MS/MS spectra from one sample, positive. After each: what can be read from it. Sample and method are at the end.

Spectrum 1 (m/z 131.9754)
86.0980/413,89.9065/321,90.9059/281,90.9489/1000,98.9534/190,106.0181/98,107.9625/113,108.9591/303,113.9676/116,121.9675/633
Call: Reads as inorganic or metal-containing ion. Confidence 0.80. RT 6.1 min.

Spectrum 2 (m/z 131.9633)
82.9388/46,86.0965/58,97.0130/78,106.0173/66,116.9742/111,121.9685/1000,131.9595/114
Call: Reads as inorganic or metal-containing ion. Confidence 0.80. RT 5.9 min.

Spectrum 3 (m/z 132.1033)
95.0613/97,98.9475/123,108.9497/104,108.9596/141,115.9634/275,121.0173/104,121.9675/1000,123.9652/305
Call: The ion is C6H14NO2+. This scan alone may not settle the call. Some main peaks are unassigned, so the spectrum may be mixed. RT 6.1 min.

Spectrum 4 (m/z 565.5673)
281.2971/102 C18H37N2+,282.2805/1000 C18H36NO+,283.2830/273,299.3108/76,309.3240/93 C20H41N2+,310.3119/942 C20H40NO+,311.3135/254,327.3378/118 C20H43N2O+,565.5701/106 precursor
Call: [M+H]+ of C36H72N2O2; probably N-[2-(hexadecanoylamino)ethyl]octadecanamide, CCCCCCCCCCCCCCCCCC(=O)NCCNC(=O)CCCCCCCCCCCCCCC or a near isomer. Confidence 0.72. RT 5.9 min.
Candidates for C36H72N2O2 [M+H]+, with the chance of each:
N-[2-(hexadecanoylamino)ethyl]octadecanamide, CCCCCCCCCCCCCCCCCC(=O)NCCNC(=O)CCCCCCCCCCCCCCC: 0.72
none of these: 0.28

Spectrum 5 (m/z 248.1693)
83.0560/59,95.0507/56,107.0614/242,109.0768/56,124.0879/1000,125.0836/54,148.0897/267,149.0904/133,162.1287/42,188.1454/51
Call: Best ion formula, uncertain: C12H19N6+. The selected precursor is its M+1 isotope peak. Confidence 0.60. RT 5.9 min.

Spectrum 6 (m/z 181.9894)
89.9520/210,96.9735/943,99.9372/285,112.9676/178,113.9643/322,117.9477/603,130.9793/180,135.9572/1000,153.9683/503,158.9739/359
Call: Reads as inorganic or metal-containing ion. Confidence 0.80. RT 6.1 min.

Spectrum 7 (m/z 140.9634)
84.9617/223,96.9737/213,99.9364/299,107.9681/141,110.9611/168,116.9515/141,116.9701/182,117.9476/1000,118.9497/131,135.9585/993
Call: Reads as inorganic or metal-containing ion. Confidence 0.80. RT 6.1 min.

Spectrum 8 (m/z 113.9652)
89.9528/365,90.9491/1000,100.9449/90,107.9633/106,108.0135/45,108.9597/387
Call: Reads as iron adduct ion (FeC2H4NO+). Confidence 0.96. RT 6.1 min.

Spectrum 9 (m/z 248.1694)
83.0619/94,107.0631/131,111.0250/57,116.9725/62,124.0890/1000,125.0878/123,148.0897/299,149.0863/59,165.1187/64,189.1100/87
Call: The ion is C12H19N6+. The selected precursor is its M+1 isotope peak. RT 5.9 min.

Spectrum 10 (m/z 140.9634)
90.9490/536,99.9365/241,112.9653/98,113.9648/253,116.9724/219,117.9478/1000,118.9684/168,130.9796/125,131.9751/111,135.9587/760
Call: Reads as inorganic or metal-containing ion. Confidence 0.80. RT 6.1 min.

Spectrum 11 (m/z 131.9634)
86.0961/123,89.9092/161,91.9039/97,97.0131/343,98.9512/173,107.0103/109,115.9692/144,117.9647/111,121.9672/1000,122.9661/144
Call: Reads as inorganic or metal-containing ion. Confidence 0.80. RT 6.1 min.

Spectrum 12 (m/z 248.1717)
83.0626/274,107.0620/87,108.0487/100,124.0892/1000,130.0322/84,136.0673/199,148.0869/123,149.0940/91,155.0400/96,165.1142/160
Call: Best ion formula, uncertain: C12H19N6+. The selected precursor is its M+1 isotope peak. RT 5.9 min.

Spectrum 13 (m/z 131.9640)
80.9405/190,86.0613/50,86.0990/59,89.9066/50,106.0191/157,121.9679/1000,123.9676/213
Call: Reads as inorganic or metal-containing ion. This scan alone may not settle the call. Confidence 0.78. RT 6.0 min.

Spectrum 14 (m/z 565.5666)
281.2971/72 C18H37N2+,282.2802/1000 C18H36NO+,283.2832/201,284.2869/44,299.3051/45 C18H39N2O+,309.3277/119 C20H41N2+,310.3115/959 C20H40NO+,311.3178/227,327.3356/94 C20H43N2O+,565.5621/65 precursor
Call: [M+H]+ of C36H72N2O2; probably N-[2-(hexadecanoylamino)ethyl]octadecanamide, CCCCCCCCCCCCCCCCCC(=O)NCCNC(=O)CCCCCCCCCCCCCCC or a near isomer. Confidence 0.72. RT 5.8 min.
Candidates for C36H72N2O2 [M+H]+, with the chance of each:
N-[2-(hexadecanoylamino)ethyl]octadecanamide, CCCCCCCCCCCCCCCCCC(=O)NCCNC(=O)CCCCCCCCCCCCCCC: 0.72
none of these: 0.28

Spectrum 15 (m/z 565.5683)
281.2967/96 C18H37N2+,282.2805/1000 C18H36NO+,283.2845/218,299.3091/59 C18H39N2O+,309.3249/53 C20H41N2+,310.3107/933 C20H40NO+,311.3155/133,327.3415/42,565.5750/51
Call: [M+H]+ of C36H72N2O2; probably N-[2-(hexadecanoylamino)ethyl]octadecanamide, CCCCCCCCCCCCCCCCCC(=O)NCCNC(=O)CCCCCCCCCCCCCCC or a near isomer. Likely class: Fatty Acyls. Confidence 0.73. RT 5.8 min.
Candidates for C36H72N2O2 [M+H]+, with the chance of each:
N-[2-(hexadecanoylamino)ethyl]octadecanamide, CCCCCCCCCCCCCCCCCC(=O)NCCNC(=O)CCCCCCCCCCCCCCC: 0.73
none of these: 0.27

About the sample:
Mass spectrometer: maXis
Study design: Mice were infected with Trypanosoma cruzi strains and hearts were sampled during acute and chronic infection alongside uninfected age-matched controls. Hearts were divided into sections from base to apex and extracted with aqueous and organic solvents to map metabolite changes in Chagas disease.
This injection: run type: blank
Project: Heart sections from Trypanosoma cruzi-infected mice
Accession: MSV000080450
